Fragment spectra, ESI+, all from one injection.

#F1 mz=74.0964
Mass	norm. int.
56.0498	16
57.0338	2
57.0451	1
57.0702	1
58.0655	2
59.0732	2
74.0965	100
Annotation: Likely formula C4H11N ([M+H]+, ion C4H12N+). It comes off at 317 s.

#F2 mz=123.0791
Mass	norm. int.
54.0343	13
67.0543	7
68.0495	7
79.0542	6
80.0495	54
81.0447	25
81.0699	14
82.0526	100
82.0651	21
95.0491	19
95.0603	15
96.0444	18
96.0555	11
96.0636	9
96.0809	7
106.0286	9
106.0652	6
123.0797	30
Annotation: Small ions: 96.0555 C4H6N3+, 95.0603 C5H7N2+, 95.0491 C6H7O+, 82.0651 C5H8N+, 81.0699 C6H9+, 81.0447 C4H5N2+, 80.0495 C5H6N+, 79.0542 C6H7+, 68.0495 C4H6N+, 67.0543 C5H7+, 54.0343 C3H4N+. It comes off at 318 s.

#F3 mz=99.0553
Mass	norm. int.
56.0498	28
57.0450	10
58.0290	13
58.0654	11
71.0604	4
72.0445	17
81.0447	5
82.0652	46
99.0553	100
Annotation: Likely formula C4H6N2O ([M+H]+, ion C4H7N2O+). Estimated probability 0.87. It comes off at 320 s.
Peaks: 56.0498 C3H6N+ loss of HNCO | 57.0450 C2H5N2+ loss of C2H2O | 58.0290 C2H4NO+ loss of C2H3N | 71.0604 C3H7N2+ loss of CO | 72.0445 C3H6NO+ loss of HCN | 81.0447 C4H5N2+ loss of H2O | 99.0553 C4H7N2O+ (precursor)

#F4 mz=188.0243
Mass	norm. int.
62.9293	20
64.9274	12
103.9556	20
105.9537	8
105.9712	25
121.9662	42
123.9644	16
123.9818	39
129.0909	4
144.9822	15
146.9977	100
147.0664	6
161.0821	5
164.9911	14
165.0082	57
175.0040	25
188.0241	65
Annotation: Probably not a sample metabolite as such: iron adduct ion, FeC5H12N2O2+. A better scan would help confirm this. Estimated probability 0.79. It comes off at 321 s.

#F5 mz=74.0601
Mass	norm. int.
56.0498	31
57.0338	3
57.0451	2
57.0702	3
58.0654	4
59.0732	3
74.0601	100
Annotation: Likely formula C3H7NO ([M+H]+, ion C3H8NO+). Estimated probability 0.90. It comes off at 321 s.
Candidates for C3H7NO [M+H]+, with the chance of each: 0.44 Aminoacetone, CC(=O)CN | 0.56 something else
Peaks: 56.0498 C3H6N+ loss of H2O | 57.0338 C3H5O+ loss of NH3 | 74.0601 C3H8NO+ (precursor)

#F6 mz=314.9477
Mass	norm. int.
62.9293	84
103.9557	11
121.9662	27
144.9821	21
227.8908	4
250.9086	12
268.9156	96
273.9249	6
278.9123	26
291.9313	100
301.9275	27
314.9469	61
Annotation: Reads as inorganic or metal-containing ion. Estimated probability 0.80. It comes off at 324 s.

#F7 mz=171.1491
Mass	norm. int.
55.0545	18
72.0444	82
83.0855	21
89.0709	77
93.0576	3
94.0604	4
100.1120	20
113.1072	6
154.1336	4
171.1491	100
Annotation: Likely formula C9H18N2O ([M+H]+, ion C9H19N2O+). Estimated probability 0.88. It comes off at 326 s.
Candidates for C9H18N2O [M+H]+, with the chance of each: 0.27 3-Cyclohexyl-1,1-dimethylurea, CN(C)C(=O)NC1CCCCC1 | 0.73 something else
Peaks: 55.0545 C4H7+ | 72.0444 C3H6NO+ loss of C6H13N | 83.0855 C6H11+ loss of C3H8N2O | 89.0709 C3H9N2O+ loss of C6H10 | 100.1120 C6H14N+ loss of C3H5NO | 113.1072 C6H13N2+ loss of C3H6O | 171.1491 C9H19N2O+ (precursor)

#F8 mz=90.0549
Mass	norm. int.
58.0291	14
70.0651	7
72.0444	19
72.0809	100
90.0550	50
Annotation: Tentative composition C3H8NO2+. It comes off at 327 s.

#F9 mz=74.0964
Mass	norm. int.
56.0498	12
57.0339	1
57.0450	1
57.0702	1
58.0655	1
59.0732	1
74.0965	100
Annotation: Tentative composition C4H12N+. It comes off at 328 s.

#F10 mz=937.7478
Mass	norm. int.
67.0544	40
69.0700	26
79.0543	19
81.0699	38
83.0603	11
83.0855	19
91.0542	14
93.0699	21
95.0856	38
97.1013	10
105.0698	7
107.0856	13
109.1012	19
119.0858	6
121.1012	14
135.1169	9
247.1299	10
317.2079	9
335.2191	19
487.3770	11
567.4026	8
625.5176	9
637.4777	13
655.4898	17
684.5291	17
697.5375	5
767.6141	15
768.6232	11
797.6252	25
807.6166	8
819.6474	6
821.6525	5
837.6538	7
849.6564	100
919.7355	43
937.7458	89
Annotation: Tentative composition C57H102NaO8+. Estimated probability 0.68. It comes off at 329 s.
Peaks: 67.0544 C5H7+ | 69.0700 C5H9+ | 79.0543 C6H7+ | 81.0699 C6H9+ | 83.0855 C6H11+ | 91.0542 C7H7+ | 93.0699 C7H9+ | 95.0856 C7H11+ | 97.1013 C7H13+ | 105.0698 C8H9+ | 107.0856 C8H11+ | 109.1012 C8H13+ | 119.0858 C9H11+ | 121.1012 C9H13+ | 135.1169 C10H15+ | 247.1299 C13H20NaO3+ | 317.2079 C18H30NaO3+ | 335.2191 C18H32NaO4+ | 567.4026 C34H56NaO5+ | 655.4898 C39H68NaO6+ | 684.5291 C41H73NaO6+• | 697.5375 C42H74NaO6+ | 767.6141 C47H84NaO6+ | 768.6232 C47H85NaO6+• | 797.6252 C48H86NaO7+ | 819.6474 C51H88NaO6+ | 849.6564 C52H90NaO7+ loss of C5H12O | 919.7355 C57H100NaO7+ loss of H2O | 937.7458 C57H102NaO8+ (precursor)

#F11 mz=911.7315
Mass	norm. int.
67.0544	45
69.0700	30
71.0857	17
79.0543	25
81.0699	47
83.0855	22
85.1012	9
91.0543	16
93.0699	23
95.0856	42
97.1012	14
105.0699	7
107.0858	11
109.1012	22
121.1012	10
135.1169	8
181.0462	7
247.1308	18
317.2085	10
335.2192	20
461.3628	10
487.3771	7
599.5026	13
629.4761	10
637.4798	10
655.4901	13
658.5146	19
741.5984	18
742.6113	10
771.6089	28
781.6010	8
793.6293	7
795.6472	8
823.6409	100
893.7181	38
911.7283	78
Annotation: Tentative composition C55H100NaO8+. It comes off at 329 s.
Peaks: 67.0544 C5H7+ | 69.0700 C5H9+ | 71.0857 C5H11+ | 79.0543 C6H7+ | 81.0699 C6H9+ | 83.0855 C6H11+ | 85.1012 C6H13+ | 91.0543 C7H7+ | 93.0699 C7H9+ | 95.0856 C7H11+ | 97.1012 C7H13+ | 105.0699 C8H9+ | 107.0858 C8H11+ | 109.1012 C8H13+ | 121.1012 C9H13+ | 135.1169 C10H15+ | 181.0462 C7H10NaO4+ | 247.1308 C13H20NaO3+ | 317.2085 C18H30NaO3+ | 335.2192 C18H32NaO4+ | 461.3628 C29H49O4+ | 637.4798 C39H66NaO5+ | 655.4901 C39H68NaO6+ | 741.5984 C45H82NaO6+ | 771.6089 C46H84NaO7+ | 793.6293 C49H86NaO6+ | 795.6472 C49H88NaO6+ | 823.6409 C50H88NaO7+ loss of C5H12O | 893.7181 C55H98NaO7+ loss of H2O | 911.7283 C55H100NaO8+ (precursor)

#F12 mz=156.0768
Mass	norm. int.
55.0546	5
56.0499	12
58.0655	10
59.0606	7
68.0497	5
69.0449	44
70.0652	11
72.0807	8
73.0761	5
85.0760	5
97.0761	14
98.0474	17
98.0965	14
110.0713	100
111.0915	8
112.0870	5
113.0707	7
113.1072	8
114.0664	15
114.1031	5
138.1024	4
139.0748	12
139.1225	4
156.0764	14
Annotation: [M+H]+ of C6H9N3O2, probably histidine, NC(Cc1c[nH]cn1)C(=O)O. Estimated probability 0.75. It comes off at 329 s.
Candidates for C6H9N3O2 [M+H]+, with the chance of each: 0.75 histidine, NC(Cc1c[nH]cn1)C(=O)O | 0.25 something else
Peaks: 55.0546 C4H7+ | 56.0499 C3H6N+ | 58.0655 C3H8N+ loss of C3H2N2O2 | 59.0606 C2H7N2+ loss of C4H3NO2 | 68.0497 C4H6N+ loss of C2H4N2O2 | 69.0449 C3H5N2+ loss of C3H5NO2 | 70.0652 C4H8N+ loss of C2H2N2O2 | 72.0807 C4H10N+ loss of C2N2O2 | 73.0761 C3H9N2+ loss of C3HNO2 | 85.0760 C4H9N2+ loss of C2HNO2 | 97.0761 C5H9N2+ loss of CHNO2 | 110.0713 C5H8N3+ histidine immonium | 112.0870 C5H10N3+ loss of CO2 | 113.0707 C5H9N2O+ loss of HNCO | 114.0664 C4H8N3O+ loss of C2H2O | 139.0748 C6H9N3O+• | 156.0764 C6H10N3O2+ (precursor)

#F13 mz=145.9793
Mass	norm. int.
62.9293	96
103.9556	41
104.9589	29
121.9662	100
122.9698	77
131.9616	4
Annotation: Reads as inorganic or metal-containing ion. Estimated probability 0.80. It comes off at 331 s.

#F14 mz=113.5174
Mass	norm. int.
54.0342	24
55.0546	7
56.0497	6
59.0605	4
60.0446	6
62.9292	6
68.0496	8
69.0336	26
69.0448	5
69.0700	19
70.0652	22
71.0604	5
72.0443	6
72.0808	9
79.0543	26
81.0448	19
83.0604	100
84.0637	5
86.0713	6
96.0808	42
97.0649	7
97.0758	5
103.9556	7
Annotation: Unassigned. It comes off at 331 s.

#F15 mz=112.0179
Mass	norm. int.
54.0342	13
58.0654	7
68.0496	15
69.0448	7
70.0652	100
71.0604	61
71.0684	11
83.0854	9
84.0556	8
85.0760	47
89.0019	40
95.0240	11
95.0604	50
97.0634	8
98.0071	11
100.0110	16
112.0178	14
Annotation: Not annotated. It comes off at 332 s.

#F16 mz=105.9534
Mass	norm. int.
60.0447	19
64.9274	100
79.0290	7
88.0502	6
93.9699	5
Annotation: No annotation. It comes off at 332 s.

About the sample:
Sample origin: Mus musculus
MS platform: Q Exactive
Preparation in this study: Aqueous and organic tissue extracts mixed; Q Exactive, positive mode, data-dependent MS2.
Sample: method: Q Exactive, positive mode, ddMS2; extract: aqueous and organic extracts mixed; material: oesophagus tissue
Study: Mice GIMap Oesophagus Positive
